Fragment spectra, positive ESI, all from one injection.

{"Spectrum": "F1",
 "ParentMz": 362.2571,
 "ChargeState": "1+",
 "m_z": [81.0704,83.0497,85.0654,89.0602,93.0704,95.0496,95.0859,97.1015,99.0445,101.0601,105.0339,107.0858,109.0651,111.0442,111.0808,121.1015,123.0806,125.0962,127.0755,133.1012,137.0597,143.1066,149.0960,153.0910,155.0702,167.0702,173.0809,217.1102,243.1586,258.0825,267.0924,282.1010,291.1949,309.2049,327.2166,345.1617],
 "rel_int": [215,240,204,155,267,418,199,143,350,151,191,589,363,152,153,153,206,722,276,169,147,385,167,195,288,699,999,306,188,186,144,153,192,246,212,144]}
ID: Low-mass fragments fit 143.1066 C8H15O2+, 125.0962 C8H13O+, 109.0651 C7H9O+, 107.0858 C8H11+, 95.0496 C6H7O+. No confident formula. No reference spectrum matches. RT = 3.0 min

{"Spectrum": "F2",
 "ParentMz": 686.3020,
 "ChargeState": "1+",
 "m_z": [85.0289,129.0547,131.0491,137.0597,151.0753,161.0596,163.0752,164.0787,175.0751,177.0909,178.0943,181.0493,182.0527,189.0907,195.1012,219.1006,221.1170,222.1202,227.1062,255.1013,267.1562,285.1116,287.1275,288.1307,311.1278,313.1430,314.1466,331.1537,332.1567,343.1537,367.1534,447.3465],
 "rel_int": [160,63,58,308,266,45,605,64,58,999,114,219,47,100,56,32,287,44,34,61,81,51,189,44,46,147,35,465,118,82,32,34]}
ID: [M+NH4]+ of C32H44O15; a weak lead is COc1cc(C2Oc3c(OC)cc(CCCOC4OC(CO)C(O)C(O)C4O)cc3C2COC2OC(C)C(O)C(O)C2O)ccc1O or something close to it. Class: 2-arylbenzofuran flavonoids. RT = 2.5 min.
Structure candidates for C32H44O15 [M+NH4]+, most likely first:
COc1cc(C2Oc3c(OC)cc(CCCO)cc3C2COC2OC(COC3OC(C)C(O)C(O)C3O)C(O)C(O)C2O)ccc1O 0.18
COc1cc(C2Oc3c(OC)cc(CCCOC4OC(CO)C(O)C(O)C4O)cc3C2COC2OC(C)C(O)C(O)C2O)ccc1O 0.14
COc1cc(C2Oc3c(OC)cc(CCCO)cc3C2COC2OC(CO)C(O)C(O)C2O)ccc1OC1OC(C)C(O)C(O)C1O (in silico) 0.06
not listed 0.62

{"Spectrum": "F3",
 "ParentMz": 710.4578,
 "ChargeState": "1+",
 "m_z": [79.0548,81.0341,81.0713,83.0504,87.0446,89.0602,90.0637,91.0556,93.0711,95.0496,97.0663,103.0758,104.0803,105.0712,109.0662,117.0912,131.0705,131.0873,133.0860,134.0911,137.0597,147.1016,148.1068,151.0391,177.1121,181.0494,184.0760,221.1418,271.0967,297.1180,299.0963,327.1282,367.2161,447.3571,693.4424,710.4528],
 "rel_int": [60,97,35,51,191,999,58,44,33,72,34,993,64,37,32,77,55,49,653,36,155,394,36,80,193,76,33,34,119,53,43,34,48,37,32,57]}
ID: Low-mass fragments fit 147.1016 C7H15O3+, 133.0860 C6H13O3+, 103.0758 C5H11O2+, 89.0602 C4H9O2+, 87.0446 C4H7O2+. Commonly read as 133.0860 (polyethylene glycol unit), 89.0602 (polyethylene glycol unit), though other structures fit. Tentative formulas, best first: C35H69NO11P+ 0.26. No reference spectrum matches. RT = 2.9 min

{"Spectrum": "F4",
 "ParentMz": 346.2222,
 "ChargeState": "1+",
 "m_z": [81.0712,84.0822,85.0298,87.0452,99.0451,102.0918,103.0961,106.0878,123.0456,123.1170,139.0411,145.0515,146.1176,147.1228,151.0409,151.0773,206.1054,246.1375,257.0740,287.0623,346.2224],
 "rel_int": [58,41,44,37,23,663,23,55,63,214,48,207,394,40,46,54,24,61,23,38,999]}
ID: Low-mass fragments fit 146.1176 C7H16NO2+, 123.1170 C9H15+, 102.0918 C5H12NO+. Tentative formulas, best first: C17H32NO6+ 0.15. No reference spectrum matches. RT = 1.5 min

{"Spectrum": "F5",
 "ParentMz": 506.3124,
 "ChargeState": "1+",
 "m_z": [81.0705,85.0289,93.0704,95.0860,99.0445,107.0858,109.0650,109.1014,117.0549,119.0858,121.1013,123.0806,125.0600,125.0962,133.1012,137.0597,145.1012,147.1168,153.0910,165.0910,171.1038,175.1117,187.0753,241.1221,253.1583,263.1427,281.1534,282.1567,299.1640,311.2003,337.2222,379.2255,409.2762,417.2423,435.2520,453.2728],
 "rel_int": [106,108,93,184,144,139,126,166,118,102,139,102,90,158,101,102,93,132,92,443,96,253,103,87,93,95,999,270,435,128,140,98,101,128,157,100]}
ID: Low-mass fragments fit 125.0962 C8H13O+, 121.1013 C9H13+, 109.1014 C8H13+, 99.0445 C5H7O2+, 95.0860 C7H11+. No confident formula. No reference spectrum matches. RT = 3.3 min

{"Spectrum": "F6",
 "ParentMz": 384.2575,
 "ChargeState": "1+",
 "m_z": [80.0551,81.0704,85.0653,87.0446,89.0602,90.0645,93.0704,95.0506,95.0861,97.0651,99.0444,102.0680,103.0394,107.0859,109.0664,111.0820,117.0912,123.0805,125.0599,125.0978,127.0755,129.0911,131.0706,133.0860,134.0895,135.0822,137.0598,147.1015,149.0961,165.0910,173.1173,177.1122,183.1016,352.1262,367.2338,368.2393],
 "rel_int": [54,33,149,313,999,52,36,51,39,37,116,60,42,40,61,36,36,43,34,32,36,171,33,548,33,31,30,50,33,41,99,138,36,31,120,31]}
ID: Ion C17H38NO8+, likely [M+NH4]+ of C17H34O8; structure open. RT = 2.7 min

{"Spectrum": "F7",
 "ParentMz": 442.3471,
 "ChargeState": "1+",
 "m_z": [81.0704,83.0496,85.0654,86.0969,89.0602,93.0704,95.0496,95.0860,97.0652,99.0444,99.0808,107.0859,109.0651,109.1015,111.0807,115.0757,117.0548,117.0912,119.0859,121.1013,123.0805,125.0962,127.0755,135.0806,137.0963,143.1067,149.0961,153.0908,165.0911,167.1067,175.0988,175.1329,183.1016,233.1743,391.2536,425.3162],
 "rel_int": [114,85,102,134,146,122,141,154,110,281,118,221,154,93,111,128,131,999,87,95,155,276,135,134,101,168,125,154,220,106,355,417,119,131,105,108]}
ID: Low-mass fragments fit 143.1067 C8H15O2+, 125.0962 C8H13O+, 117.0912 C6H13O2+, 107.0859 C8H11+, 99.0444 C5H7O2+. No confident formula. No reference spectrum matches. RT = 3.6 min

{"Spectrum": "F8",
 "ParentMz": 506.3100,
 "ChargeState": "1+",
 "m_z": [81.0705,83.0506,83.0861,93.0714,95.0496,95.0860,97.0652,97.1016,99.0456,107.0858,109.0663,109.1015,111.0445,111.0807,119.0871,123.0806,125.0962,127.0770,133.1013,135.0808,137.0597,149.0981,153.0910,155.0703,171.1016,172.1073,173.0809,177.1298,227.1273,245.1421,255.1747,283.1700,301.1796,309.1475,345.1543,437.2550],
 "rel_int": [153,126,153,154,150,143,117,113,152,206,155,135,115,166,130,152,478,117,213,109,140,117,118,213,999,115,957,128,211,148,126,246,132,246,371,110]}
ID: Best ion formula, uncertain: C28H44NO7+. RT = 3.7 min.
Structure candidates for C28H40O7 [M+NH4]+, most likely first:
Viscosalactone B, CC1=C(CO)C(=O)OC(C(C)C2CCC3C4CC5OC56C(O)C(O)CC(=O)C6(C)C4CCC23C)C1 0.14
2,3-Didehydrosomnifericin, CC1=C(CO)C(=O)OC(C(C)C2CCC3C4CC(O)C5(O)C(O)C=CC(=O)C5(C)C4CCC23C)C1 0.05
CC1=C(CO)C(=O)OC(C(C)C2CCC3C4CC5OC56C(O)CCC(=O)C6(CO)C4CCC23C)C1 0.03
not listed 0.78

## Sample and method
Source given for the study: environmental samples
Mass spectrometer: Q-Exactive
Preparation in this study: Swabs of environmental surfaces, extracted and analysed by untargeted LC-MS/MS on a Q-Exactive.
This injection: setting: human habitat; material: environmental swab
Project: MS Human Habitat Group 2
